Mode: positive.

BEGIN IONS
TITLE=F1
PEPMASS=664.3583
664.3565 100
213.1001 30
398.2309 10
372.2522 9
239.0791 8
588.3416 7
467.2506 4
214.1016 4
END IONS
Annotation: Best ion formula, uncertain: C35H51N3NaO8+. (p = 0.62). RT = 13.0 min.
Assigned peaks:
  m/z 664.3565 C35H51N3NaO8+ precursor
  m/z 239.0791 C12H12N2NaO2+
  m/z 213.1001 C11H14N2NaO+

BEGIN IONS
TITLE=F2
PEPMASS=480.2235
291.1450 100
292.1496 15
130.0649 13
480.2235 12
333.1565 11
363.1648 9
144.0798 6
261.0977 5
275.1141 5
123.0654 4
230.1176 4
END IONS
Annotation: Candidate ion formulas, none certain: C24H34NO9+, score 0.20. Small ions: 130.0649 C9H8N+. RT = 6.1 min

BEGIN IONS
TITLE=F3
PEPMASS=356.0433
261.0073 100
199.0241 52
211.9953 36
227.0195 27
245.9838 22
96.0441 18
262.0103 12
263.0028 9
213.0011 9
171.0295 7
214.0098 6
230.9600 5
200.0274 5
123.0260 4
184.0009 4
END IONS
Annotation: Candidate ion formulas, none certain: C14H14NO8S+, score 0.37. RT = 5.9 min

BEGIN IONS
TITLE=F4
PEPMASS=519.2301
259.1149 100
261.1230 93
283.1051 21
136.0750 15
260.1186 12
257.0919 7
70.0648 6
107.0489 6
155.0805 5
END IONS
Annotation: Best ion formula, uncertain: C21H35N4O11+. This scan alone may not settle the call. (p = 0.71). RT = 1.2 min.
Assigned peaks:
  m/z 261.1230 C14H17N2O3+
  m/z 259.1149 C7H19N2O8+
  m/z 257.0919 C14H13N2O3+
  m/z 155.0805 C7H11N2O2+
  m/z 136.0750 C8H10NO+
  m/z 107.0489 C7H7O+
  m/z 70.0648 C4H8N+

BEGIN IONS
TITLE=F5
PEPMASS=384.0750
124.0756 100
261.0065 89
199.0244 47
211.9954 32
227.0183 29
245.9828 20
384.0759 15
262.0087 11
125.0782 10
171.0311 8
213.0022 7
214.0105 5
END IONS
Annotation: Candidate ion formulas, none certain: C16H18NO8S+, score 0.17. RT = 7.0 min

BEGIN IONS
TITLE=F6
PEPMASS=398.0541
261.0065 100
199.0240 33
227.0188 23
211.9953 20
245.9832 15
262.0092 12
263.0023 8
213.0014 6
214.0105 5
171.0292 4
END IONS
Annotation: Candidate ion formulas, none certain: C16H16NO9S+, score 0.53. Assuming C16H16NO9S+: main product ions: 261.0065 C9H9O7S+, 227.0188 C9H7O7+, 199.0240 C8H7O6+, 171.0292 C7H7O5+. RT = 10.8 min

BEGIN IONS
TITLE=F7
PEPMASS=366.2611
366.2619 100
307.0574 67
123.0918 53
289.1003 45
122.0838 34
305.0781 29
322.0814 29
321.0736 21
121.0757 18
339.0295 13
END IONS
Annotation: Best ion formula, uncertain: C21H36NO4+. This scan alone may not settle the call. Much of the strong signal is not assigned to this ion. RT = 10.0 min

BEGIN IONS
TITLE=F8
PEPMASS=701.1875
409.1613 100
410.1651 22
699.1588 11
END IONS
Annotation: Candidate ion formulas, none certain: C34H37O14S+, score 0.08. RT = 9.0 min

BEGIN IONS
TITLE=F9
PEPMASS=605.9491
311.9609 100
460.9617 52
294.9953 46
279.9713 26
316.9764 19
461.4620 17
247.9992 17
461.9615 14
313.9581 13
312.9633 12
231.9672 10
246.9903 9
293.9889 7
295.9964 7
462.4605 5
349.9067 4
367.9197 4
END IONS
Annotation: Likely inorganic or metal-containing ion. (p = 0.80). RT = 9.9 min

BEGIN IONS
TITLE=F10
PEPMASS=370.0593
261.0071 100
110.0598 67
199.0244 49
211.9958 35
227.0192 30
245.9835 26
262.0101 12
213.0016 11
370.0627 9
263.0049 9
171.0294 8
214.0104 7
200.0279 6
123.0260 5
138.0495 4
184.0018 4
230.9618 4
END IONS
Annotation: Candidate ion formulas, none certain: C15H16NO8S+, score 0.19. RT = 6.4 min

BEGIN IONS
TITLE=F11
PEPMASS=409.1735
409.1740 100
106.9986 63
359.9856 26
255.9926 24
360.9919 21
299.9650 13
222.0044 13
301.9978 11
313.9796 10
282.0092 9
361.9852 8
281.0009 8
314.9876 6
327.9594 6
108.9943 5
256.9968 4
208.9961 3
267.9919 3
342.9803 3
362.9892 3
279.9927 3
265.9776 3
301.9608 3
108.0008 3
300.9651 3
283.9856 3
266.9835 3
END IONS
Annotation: Best ion formula, uncertain: C21H26N2NaO5+. This ion alone may not settle the call. RT = 9.9 min

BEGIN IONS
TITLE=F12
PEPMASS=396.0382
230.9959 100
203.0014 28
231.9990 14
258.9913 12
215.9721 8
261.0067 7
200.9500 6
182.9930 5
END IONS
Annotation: Candidate ion formulas, none certain: C16H14NO9S+, score 0.61; C11H19NNaO9S2+, score 0.08. Assuming C16H14NO9S+: assigned ions: 261.0067 C9H9O7S+, 258.9913 C9H7O7S+, 230.9959 C8H7O6S+, 203.0014 C7H7O5S+. RT = 11.0 min

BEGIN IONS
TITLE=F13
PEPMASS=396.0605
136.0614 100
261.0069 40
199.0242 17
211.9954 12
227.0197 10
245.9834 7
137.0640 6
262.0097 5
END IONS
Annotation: Unassigned. RT = 6.1 min

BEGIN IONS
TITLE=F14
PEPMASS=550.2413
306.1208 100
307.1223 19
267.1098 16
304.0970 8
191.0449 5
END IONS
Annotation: Ion C30H33N5NaO4+, likely [M+Na]+ of C30H33N5O4; structure open. This ion alone may not settle the call. (p = 0.88). RT = 4.3 min.
Assigned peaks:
  m/z 304.0970 C19H14NO3+

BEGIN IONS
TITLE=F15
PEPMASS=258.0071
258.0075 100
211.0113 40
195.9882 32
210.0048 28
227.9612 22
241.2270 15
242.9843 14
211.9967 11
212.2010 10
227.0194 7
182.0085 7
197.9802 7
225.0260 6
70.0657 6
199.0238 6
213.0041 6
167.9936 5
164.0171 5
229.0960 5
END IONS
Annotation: Best ion formula, uncertain: C10H12NOS3+. (p = 0.69). RT = 7.2 min.
Assigned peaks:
  m/z 258.0075 C10H12NOS3+ precursor
  m/z 242.9843 C9H9NOS3+•
  m/z 227.9612 C8H6NOS3+ loss of C2H6
  m/z 225.0260 C10H11NOS2+•
  m/z 211.0113 C9H9NOS2+•
  m/z 210.0048 C9H8NOS2+ loss of CH4S
  m/z 199.0238 C9H11OS2+ loss of CHNS
  m/z 195.9882 C8H6NOS2+ loss of C2H6S
  m/z 182.0085 C8H8NS2+ loss of C2H4OS
  m/z 167.9936 C7H6NS2+ loss of C3H6OS
  m/z 164.0171 C8H6NOS+ loss of C2H6S2
  m/z 70.0657 C4H8N+

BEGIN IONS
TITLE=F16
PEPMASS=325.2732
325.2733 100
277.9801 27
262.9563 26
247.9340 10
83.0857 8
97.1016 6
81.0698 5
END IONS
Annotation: Composition C20H37O3+; not identified further. This scan alone may not settle the call. RT = 11.2 min

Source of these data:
Organism or sample type: Burkholderia
Mass spectrometer: impact
Strain: Burkholderia cenocepacia J2315
Time: 24 h
Extract: ethyl acetate
Medium: LB
Project: Burkholderia trimethoprim LB
Keywords: Burkholderia, Trimethoprim
MassIVE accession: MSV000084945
